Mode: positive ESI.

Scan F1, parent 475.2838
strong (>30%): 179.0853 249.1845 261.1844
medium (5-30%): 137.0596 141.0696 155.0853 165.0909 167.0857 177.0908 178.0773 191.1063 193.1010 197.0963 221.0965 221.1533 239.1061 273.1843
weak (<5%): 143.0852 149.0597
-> Best ion formula, uncertain: C31H39O4+. This ion alone may not settle the call. Eluted at 5.3 min.
Peaks:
273.1843 C18H25O2+
261.1844 C17H25O2+
249.1845 C16H25O2+
239.1061 C16H15O2+
221.1533 C14H21O2+
221.0965 C16H13O+
197.0963 C14H13O+
193.1010 C15H13+
191.1063 C12H15O2+
179.0853 C14H11+
177.0908 C11H13O2+
167.0857 C13H11+
165.0909 C10H13O2+
155.0853 C12H11+
149.0597 C9H9O2+
143.0852 C11H11+
141.0696 C11H9+
137.0596 C8H9O2+

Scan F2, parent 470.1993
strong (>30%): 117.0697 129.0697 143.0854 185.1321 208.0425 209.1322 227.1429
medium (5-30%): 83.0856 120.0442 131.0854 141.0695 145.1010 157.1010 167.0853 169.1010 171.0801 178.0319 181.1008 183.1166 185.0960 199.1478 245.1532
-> Best ion formula, uncertain: C26H32NO5S+. This ion alone may not settle the call. Eluted at 5.3 min.
Peaks:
245.1532 C16H21O2+
227.1429 C16H19O+
209.1322 C16H17+
208.0425 C10H10NO2S+
199.1478 C15H19+
185.1321 C14H17+
185.0960 C13H13O+
183.1166 C14H15+
181.1008 C14H13+
178.0319 C9H8NOS+
171.0801 C12H11O+
169.1010 C13H13+
167.0853 C13H11+
157.1010 C12H13+
145.1010 C11H13+
143.0854 C11H11+
141.0695 C11H9+
131.0854 C10H11+
129.0697 C10H9+
120.0442 C7H6NO+
117.0697 C9H9+
83.0856 C6H11+

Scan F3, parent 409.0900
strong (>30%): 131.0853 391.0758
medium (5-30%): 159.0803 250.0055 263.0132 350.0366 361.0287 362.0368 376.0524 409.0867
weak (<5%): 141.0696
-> Formula candidates: C20H20Cl2FN2O2+, score 0.51. Top candidate: [M+H]+ of C20H19Cl2FN2O2. Assuming C20H20Cl2FN2O2+: fragments: 391.0758 C20H18Cl2FN2O+, 361.0287 C18H12Cl2FN2O+, 263.0132 C13H9Cl2N2+, 250.0055 C12H6ClFNO2+, 159.0803 C11H11O+, 141.0696 C11H9+, 131.0853 C10H11+. Eluted at 5.3 min.

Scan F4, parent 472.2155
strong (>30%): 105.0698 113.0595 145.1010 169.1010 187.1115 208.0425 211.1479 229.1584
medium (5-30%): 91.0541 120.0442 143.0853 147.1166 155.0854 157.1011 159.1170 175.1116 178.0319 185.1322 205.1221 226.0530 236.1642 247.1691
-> Best ion formula, uncertain: C26H34NO5S+. Eluted at 5.3 min.
Peaks:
247.1691 C16H23O2+
236.1642 C14H22NO2+
229.1584 C16H21O+
226.0530 C10H12NO3S+
211.1479 C16H19+
208.0425 C10H10NO2S+
205.1221 C13H17O2+
187.1115 C13H15O+
185.1322 C14H17+
178.0319 C9H8NOS+
175.1116 C12H15O+
169.1010 C13H13+
159.1170 C12H15+
157.1011 C12H13+
155.0854 C12H11+
147.1166 C11H15+
145.1010 C11H13+
143.0853 C11H11+
120.0442 C7H6NO+
113.0595 C6H9O2+
105.0698 C8H9+
91.0541 C7H7+

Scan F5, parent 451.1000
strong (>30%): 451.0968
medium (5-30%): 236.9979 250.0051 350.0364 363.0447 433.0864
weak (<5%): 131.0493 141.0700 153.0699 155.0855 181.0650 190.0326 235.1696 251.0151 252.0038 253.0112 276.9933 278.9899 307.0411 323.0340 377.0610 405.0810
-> Fragments with one fitting formula: 155.0855 C12H11+, 141.0700 C11H9+. Eluted at 5.4 min.

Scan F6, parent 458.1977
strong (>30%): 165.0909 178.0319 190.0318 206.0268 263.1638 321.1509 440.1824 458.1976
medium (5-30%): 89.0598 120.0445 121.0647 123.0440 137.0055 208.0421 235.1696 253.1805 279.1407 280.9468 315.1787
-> C25H32NO5S+; most likely C25H31NO5S as [M+H]+. No structure assigned. This scan alone may not settle the call. Eluted at 5.4 min.
Peaks:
458.1976 C25H32NO5S+ (precursor)
321.1509 C18H25O3S+ (C7H7NO2 lost)
315.1787 C20H27OS+ (C5H5NO4 lost)
279.1407 C16H23O2S+ (C9H9NO3 lost)
263.1638 C16H23O3+ (C9H9NO2S lost)
253.1805 C15H25O3+
235.1696 C15H23O2+
208.0421 C10H10NO2S+
206.0268 C10H8NO2S+
190.0318 C10H8NOS+
178.0319 C9H8NOS+
165.0909 C10H13O2+
137.0055 C7H5OS+
123.0440 C7H7O2+
121.0647 C8H9O+
120.0445 C7H6NO+

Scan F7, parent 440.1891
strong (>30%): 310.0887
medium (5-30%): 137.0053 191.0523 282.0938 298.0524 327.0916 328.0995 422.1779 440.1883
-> Best ion formula, uncertain: C25H30NO4S+. Eluted at 5.4 min.
Peaks:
440.1883 C25H30NO4S+ (precursor)
422.1779 C25H28NO3S+ (H2O lost)
328.0995 C18H18NO3S+ (C7H12O lost)
310.0887 C18H16NO2S+ (C7H14O2 lost)
298.0524 C16H12NO3S+ (C9H18O lost)
282.0938 C17H16NOS+ (C8H14O3 lost)
191.0523 C11H11OS+
137.0053 C7H5OS+

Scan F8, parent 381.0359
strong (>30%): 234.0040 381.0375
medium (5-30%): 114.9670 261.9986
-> Best ion formula, uncertain: C19H13N2O3S2+. Eluted at 5.4 min.
Peaks:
381.0375 C19H13N2O3S2+ (precursor)
261.9986 C12H8NO2S2+ (C7H5NO lost)
234.0040 C11H8NOS2+ (C8H5NO2 lost)
114.9670 C4H3S2+

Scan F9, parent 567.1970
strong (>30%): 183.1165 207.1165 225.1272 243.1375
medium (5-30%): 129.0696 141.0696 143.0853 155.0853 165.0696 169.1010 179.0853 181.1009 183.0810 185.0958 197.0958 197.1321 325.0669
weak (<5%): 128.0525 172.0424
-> Fragments with one fitting formula: 169.1010 C13H13+, 155.0853 C12H11+, 143.0853 C11H11+, 141.0696 C11H9+, 129.0696 C10H9+. Formula candidates: C29H31N2O10+, score 0.13. Eluted at 5.4 min.

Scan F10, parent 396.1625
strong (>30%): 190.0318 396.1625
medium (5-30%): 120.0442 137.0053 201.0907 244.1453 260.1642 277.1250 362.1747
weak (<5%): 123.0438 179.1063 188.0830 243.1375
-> Best ion formula, uncertain: C23H26NO3S+. Eluted at 5.5 min.
Peaks:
396.1625 C23H26NO3S+ (precursor)
362.1747 C23H24NO3+ (H2S lost)
277.1250 C16H21O2S+ (C7H5NO lost)
260.1642 C16H22NO2+ (C7H4OS lost)
244.1453 C16H20O2+•
243.1375 C16H19O2+ (C7H7NOS lost)
201.0907 C13H13O2+ (C10H13NOS lost)
190.0318 C10H8NOS+
179.1063 C11H15O2+
137.0053 C7H5OS+
123.0438 C7H7O2+
120.0442 C7H6NO+

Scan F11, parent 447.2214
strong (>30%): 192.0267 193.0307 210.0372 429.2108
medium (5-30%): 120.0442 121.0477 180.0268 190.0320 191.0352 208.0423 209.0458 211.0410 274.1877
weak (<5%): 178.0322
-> Neutral losses: H2O to 429.2108. Formula candidates: C20H32N4NaO6+, score 0.37. Eluted at 5.5 min.

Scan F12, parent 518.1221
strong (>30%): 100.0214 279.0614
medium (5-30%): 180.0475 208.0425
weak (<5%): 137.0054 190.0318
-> Formula candidates: C23H24N3O9S+, score 0.15. Eluted at 5.5 min.

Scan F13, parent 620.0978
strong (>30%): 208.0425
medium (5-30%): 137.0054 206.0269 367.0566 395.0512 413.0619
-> Best ion formula, uncertain: C30H26N3O6S3+. Eluted at 5.5 min.
Peaks:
208.0425 C10H10NO2S+
206.0269 C10H8NO2S+
137.0054 C7H5OS+

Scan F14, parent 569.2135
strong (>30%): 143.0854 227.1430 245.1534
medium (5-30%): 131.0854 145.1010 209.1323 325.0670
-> Fragments with one fitting formula: 145.1010 C11H13+, 143.0854 C11H11+, 131.0854 C10H11+. Formula candidates: C32H34NaO8+, score 0.20; C29H33N2O10+, score 0.13. Eluted at 5.5 min.

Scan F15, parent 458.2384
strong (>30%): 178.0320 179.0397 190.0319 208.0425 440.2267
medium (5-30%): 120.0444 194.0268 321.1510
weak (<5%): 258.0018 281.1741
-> Neutral losses: H2O to 440.2267. Formula candidates: C23H40NO4S2+, score 0.09. Eluted at 5.5 min.

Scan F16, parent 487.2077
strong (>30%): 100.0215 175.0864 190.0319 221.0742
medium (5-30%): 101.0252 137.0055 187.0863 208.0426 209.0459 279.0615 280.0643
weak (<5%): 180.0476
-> Formula candidates: C26H35N2O3S2+, score 0.20. Eluted at 5.5 min.

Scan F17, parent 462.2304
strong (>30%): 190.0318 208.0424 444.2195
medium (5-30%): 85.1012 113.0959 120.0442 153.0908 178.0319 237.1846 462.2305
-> C25H36NO5S+; most likely C25H35NO5S as [M+H]+. No structure assigned. Eluted at 5.5 min.
Peaks:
462.2305 C25H36NO5S+ (precursor)
444.2195 C25H34NO4S+ (H2O lost)
237.1846 C15H25O2+
208.0424 C10H10NO2S+
190.0318 C10H8NOS+
178.0319 C9H8NOS+
153.0908 C9H13O2+
120.0442 C7H6NO+
113.0959 C7H13O+
85.1012 C6H13+

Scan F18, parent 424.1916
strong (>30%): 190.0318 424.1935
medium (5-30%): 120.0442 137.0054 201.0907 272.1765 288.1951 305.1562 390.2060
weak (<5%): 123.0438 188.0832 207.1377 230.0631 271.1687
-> Formula candidates: C20H30N3O5S+, score 0.10. Eluted at 5.6 min.

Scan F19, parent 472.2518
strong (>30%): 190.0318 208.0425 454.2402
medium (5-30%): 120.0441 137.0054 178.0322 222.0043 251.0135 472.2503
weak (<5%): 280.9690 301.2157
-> C27H38NO4S+; most likely C27H37NO4S as [M+H]+. No structure assigned. Eluted at 5.6 min.
Peaks:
472.2503 C27H38NO4S+ (precursor)
454.2402 C27H36NO3S+ (H2O lost)
301.2157 C20H29O2+ (C7H9NO2S lost)
208.0425 C10H10NO2S+
190.0318 C10H8NOS+
178.0322 C9H8NOS+
137.0054 C7H5OS+
120.0441 C7H6NO+

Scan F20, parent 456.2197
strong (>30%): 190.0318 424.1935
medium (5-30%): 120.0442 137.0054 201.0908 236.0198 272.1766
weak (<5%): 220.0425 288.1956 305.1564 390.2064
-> Best ion formula, uncertain: C26H34NO4S+. This scan alone may not settle the call. Eluted at 5.6 min.
Possible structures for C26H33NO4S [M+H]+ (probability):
COc1ccc2scc(C(=O)NC3C(CC=CCCCC(=O)O)CC4CC3C4(C)C)c2c1 (in silico), p=9%
CC(CCCc1ccccc1)C(O)C=CC1CCC(=O)N1CCCc1ccc(C(=O)O)s1, p=3%
something else, p=88%
Peaks:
424.1935 C25H30NO3S+ (CH4O lost)
390.2064 C25H28NO3+ (CH6OS lost)
305.1564 C18H25O2S+ (C8H9NO2 lost)
288.1956 C18H26NO2+ (C8H8O2S lost)
272.1766 C18H24O2+•
220.0425 C11H10NO2S+
201.0908 C13H13O2+
190.0318 C10H8NOS+
137.0054 C7H5OS+
120.0442 C7H6NO+

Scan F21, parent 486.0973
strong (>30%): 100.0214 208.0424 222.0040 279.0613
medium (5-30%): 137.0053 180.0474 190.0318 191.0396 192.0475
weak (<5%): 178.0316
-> Best ion formula, uncertain: C23H24N3O3S3+. Eluted at 5.6 min.
Peaks:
279.0613 C13H15N2OS2+
222.0040 C10H8NOS2+
208.0424 C10H10NO2S+
192.0475 C10H10NOS+
190.0318 C10H8NOS+
180.0474 C9H10NOS+
178.0316 C9H8NOS+
137.0053 C7H5OS+
100.0214 C4H6NS+

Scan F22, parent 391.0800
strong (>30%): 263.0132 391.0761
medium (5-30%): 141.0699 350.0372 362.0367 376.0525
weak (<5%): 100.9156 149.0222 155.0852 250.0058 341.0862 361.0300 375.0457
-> Fragments with one fitting formula: 155.0852 C12H11+, 141.0699 C11H9+. Eluted at 5.7 min.

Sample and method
Organism: Pseudomonas
Acquired on: Q Exactive
Project: Fractions Pseudomonas
Keywords: Bioactivity guided fractionation
